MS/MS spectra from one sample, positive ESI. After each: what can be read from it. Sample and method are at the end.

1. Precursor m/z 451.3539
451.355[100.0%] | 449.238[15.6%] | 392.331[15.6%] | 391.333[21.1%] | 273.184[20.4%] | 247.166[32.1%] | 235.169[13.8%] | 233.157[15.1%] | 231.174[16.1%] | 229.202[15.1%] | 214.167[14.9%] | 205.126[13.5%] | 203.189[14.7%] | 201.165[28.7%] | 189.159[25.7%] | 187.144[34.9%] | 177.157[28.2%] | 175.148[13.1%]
Composition C31H47O2+; not identified further. This scan alone may not settle the call. Much of the strong signal is not assigned to this ion. tR 474 s.

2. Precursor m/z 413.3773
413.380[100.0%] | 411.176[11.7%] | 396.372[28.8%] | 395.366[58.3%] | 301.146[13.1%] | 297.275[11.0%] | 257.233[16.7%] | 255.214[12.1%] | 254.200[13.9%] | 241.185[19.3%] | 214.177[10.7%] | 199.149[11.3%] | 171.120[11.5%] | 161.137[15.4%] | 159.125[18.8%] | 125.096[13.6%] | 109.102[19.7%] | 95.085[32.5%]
Composition C29H49O+; not identified further. tR 497 s.

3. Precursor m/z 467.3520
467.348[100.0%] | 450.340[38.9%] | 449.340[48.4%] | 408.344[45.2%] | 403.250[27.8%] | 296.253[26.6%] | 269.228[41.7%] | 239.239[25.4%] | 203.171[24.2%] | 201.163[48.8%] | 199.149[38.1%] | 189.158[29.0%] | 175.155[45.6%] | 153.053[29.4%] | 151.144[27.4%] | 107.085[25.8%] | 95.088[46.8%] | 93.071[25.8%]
Composition C31H47O3+; not identified further. Much of the strong signal is not assigned to this ion. tR 467 s.

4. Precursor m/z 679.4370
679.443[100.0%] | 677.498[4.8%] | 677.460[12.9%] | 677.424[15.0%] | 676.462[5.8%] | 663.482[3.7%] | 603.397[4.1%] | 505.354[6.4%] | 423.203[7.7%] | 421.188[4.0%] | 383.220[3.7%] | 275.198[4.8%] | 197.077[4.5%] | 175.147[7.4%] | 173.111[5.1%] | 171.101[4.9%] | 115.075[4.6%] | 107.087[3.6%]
Composition C36H64NaO10+; not identified further. This scan alone may not settle the call. tR 478 s.

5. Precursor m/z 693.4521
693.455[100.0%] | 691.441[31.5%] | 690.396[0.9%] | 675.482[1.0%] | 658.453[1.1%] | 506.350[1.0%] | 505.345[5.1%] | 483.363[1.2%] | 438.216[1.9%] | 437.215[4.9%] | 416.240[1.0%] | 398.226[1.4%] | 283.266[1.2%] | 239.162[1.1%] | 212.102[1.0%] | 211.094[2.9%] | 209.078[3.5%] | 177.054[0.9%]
Composition C37H66NaO10+; not identified further. tR 483 s.

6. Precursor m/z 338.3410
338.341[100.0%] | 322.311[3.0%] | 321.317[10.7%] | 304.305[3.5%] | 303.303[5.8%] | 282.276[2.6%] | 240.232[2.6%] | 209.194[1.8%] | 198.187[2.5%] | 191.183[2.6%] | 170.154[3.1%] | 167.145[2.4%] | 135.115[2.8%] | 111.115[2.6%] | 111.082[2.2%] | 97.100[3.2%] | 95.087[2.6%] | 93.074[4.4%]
Likely the lipid FA 22:1 amide (C22H43NO, [M+H]+). tR 499 s.

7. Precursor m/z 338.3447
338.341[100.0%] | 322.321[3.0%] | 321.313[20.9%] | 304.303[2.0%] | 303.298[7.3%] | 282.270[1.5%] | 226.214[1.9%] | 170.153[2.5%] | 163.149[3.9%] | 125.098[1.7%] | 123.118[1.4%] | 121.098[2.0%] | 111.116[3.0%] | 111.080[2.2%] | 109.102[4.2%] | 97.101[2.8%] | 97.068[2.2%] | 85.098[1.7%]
Small ions: 123.118 C9H15+, 111.116 C8H15+, 109.102 C8H13+, 97.101 C7H13+. No confident formula. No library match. tR 499 s.

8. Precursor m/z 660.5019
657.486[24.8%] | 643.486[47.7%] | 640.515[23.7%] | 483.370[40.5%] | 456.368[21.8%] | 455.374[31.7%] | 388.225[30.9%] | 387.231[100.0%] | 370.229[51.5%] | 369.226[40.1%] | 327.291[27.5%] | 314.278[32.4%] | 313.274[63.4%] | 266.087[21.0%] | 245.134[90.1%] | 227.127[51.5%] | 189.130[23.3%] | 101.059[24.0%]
Composition C36H70NO9+; not identified further. This scan alone may not settle the call. tR 489 s.

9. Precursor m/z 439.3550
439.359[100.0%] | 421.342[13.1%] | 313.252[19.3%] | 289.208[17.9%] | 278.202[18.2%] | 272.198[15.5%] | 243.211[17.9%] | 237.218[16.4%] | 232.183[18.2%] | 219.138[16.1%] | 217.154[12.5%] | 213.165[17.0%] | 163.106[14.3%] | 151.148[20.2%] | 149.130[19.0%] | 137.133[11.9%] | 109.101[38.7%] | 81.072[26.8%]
Tentative composition C30H47O2+. tR 468 s.

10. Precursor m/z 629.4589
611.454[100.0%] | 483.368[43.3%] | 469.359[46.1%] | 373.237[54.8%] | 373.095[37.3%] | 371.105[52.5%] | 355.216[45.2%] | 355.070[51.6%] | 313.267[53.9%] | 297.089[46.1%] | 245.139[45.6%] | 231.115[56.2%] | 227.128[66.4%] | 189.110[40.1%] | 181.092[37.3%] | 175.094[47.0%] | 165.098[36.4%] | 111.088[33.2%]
Tentative composition C35H65O9+. This scan alone may not settle the call. Much of the strong signal is not assigned to this ion. tR 482 s.

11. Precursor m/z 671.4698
655.440[6.4%] "C36H63O10+ loss of CH4" | 654.458[24.1%] | 653.463[32.0%] "C37H65O9+ loss of H2O" | 484.364[16.7%] | 483.368[58.8%] "C28H51O6+ loss of C9H16O4" | 465.357[7.2%] "C28H49O5+" | 416.233[13.9%] | 415.233[67.5%] "C21H35O8+" | 413.220[9.7%] | 398.214[13.8%] | 397.223[67.8%] "C21H33O7+" | 313.273[7.2%] "C19H37O3+" | 245.144[7.6%] | 228.136[14.8%] | 227.127[100.0%] "C12H19O4+" | 189.114[23.0%] | 171.098[20.6%] | 153.088[8.1%]
Tentative composition C37H67O10+. tR 483 s.

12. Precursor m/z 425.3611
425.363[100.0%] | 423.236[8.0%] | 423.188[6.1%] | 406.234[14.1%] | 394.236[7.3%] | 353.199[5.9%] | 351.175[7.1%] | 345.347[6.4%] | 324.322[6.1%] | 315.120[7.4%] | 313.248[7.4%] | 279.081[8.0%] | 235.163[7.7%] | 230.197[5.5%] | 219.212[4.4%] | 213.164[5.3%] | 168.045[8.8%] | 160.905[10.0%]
Composition C24H50NaO4+; not identified further. Another ion of the same compound would help confirm this. tR 506 s.

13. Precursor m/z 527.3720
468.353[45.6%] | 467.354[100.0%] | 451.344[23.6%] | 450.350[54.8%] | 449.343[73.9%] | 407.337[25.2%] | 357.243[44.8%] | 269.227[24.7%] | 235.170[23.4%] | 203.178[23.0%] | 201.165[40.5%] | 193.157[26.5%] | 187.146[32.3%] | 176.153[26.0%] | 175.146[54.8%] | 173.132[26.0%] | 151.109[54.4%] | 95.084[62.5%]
Tentative composition C33H51O5+. tR 466 s.

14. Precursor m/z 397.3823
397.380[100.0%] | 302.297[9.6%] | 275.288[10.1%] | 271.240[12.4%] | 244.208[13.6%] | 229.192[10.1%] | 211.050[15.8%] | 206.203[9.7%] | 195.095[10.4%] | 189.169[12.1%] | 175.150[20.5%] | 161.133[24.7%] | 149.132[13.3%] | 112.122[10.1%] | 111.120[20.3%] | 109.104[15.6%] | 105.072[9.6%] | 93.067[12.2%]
Tentative composition C29H49+. tR 490 s.

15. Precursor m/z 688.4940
688.491[19.5%] "precursor" | 685.462[14.1%] | 685.421[11.8%] | 672.475[12.6%] "C37H68O10+•" | 654.474[14.3%] "C37H66O9+•" | 653.461[67.7%] "C37H65O9+ loss of H2O + NH3" | 484.367[22.6%] | 483.368[62.1%] "C28H51O6+" | 445.291[11.5%] | 416.235[13.7%] | 415.231[85.4%] "C21H35O8+" | 397.218[69.7%] | 235.148[11.5%] "C18H19+" | 233.169[11.1%] | 227.128[100.0%] "C12H19O4+" | 189.109[42.6%] | 175.141[12.0%] | 171.104[10.8%] "C12H13N+•"
Tentative composition C37H70NO10+. tR 484 s.

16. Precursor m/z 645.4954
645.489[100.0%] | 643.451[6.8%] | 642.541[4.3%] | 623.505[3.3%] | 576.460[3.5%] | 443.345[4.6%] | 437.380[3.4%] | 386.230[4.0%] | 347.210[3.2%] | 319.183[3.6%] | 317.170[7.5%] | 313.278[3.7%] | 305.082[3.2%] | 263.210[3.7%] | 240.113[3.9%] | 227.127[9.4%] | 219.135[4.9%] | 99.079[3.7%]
Tentative composition C34H70NaO9+. Another ion of the same compound would help confirm this. tR 499 s.

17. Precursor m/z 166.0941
166.096[100.0%] "precursor" | 158.886[1.6%] | 151.057[1.3%] | 150.060[1.3%] | 148.084[1.1%] "C6H11N3Na+ loss of H2O" | 125.081[3.5%] | 124.088[14.7%] "C6H10N3+ loss of H3NaO" | 121.052[2.1%]
Tentative composition C6H13N3NaO+. This scan alone may not settle the call. Confidence 0.53. tR 510 s.

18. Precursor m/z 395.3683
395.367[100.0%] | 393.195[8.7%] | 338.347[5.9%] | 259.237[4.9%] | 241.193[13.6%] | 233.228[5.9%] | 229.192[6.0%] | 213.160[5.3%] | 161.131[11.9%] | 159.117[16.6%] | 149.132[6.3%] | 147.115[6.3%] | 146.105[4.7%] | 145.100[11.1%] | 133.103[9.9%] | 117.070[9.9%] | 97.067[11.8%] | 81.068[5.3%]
Composition C29H47+; not identified further. This scan alone may not settle the call. tR 496 s.

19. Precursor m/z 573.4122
573.414[100.0%] "precursor" | 571.384[7.1%] | 539.427[6.8%] | 535.427[7.1%] | 450.384[7.1%] | 412.361[7.6%] | 370.346[12.2%] | 341.141[7.6%] | 318.176[16.7%] | 317.172[55.2%] "C17H26NaO4+" | 279.196[6.3%] "C17H27O3+" | 203.134[6.7%] | 189.098[6.2%] | 185.129[8.6%] | 181.048[7.0%] | 166.095[10.8%] | 161.128[6.7%] | 118.059[7.6%]
Tentative composition C33H58NaO6+. Confidence 0.63. tR 511 s.

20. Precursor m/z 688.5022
654.470[11.8%] | 654.446[12.9%] | 653.465[53.4%] "C37H65O9+ loss of H2O + NH3" | 503.329[12.5%] | 483.366[32.9%] "C28H51O6+" | 477.295[10.8%] | 416.231[25.2%] | 415.236[63.1%] | 398.229[28.6%] "C21H34O7+•" | 397.221[52.8%] | 297.130[11.3%] | 279.161[12.0%] "C19H21NO+•" | 245.149[10.6%] | 227.130[100.0%] "C15H17NO+•" | 209.083[10.8%] "C14H11NO+•" | 189.114[14.7%] "C12H15NO+•" | 171.100[16.5%] "C9H15O3+" | 125.096[11.3%] "C8H13O+"
Composition C37H70NO10+; not identified further. This scan alone may not settle the call. Confidence 0.91. tR 484 s.

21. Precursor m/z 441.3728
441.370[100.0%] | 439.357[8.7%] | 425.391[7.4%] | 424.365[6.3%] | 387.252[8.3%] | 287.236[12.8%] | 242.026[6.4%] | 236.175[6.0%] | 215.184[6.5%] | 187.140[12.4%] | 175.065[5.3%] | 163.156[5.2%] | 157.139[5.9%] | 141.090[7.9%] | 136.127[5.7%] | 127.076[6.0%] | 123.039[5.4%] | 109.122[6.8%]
Tentative composition C30H49O2+. tR 479 s.

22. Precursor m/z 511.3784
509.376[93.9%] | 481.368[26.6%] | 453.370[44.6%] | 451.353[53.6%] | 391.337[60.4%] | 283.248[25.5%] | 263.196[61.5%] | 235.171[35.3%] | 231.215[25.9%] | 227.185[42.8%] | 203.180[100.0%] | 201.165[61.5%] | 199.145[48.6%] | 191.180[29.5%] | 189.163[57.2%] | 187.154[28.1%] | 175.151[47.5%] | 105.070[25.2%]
Composition C33H51O4+; not identified further. Much of the strong signal is not assigned to this ion. tR 474 s.

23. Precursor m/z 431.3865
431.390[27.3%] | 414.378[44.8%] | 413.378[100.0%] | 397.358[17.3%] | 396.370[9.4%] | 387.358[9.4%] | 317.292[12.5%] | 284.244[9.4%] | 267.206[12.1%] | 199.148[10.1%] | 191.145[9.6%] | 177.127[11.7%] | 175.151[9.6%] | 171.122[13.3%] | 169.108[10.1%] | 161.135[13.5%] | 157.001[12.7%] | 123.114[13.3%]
Tentative composition C29H51O2+. tR 468 s.

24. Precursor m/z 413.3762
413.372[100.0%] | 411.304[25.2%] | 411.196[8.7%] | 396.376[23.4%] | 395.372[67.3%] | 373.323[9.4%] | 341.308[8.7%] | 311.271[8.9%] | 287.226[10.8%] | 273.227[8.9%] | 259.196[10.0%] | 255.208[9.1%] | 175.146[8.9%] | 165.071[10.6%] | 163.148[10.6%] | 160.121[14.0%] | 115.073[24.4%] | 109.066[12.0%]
Small ions: 163.148 C12H19+. No confident formula. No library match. tR 469 s.

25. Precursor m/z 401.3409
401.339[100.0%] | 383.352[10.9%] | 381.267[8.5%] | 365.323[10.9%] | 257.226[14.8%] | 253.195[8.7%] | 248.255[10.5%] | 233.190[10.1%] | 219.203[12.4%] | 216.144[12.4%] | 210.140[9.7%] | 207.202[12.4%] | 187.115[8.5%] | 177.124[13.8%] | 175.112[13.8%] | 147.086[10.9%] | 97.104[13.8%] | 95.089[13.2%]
Composition C27H45O2+; not identified further. tR 482 s.

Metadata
Sample origin: Homo sapiens
Acquired on: maXis
Preparation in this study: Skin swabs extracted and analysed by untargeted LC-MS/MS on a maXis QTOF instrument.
Material: skin swab
Clinical group: healthy
Dataset: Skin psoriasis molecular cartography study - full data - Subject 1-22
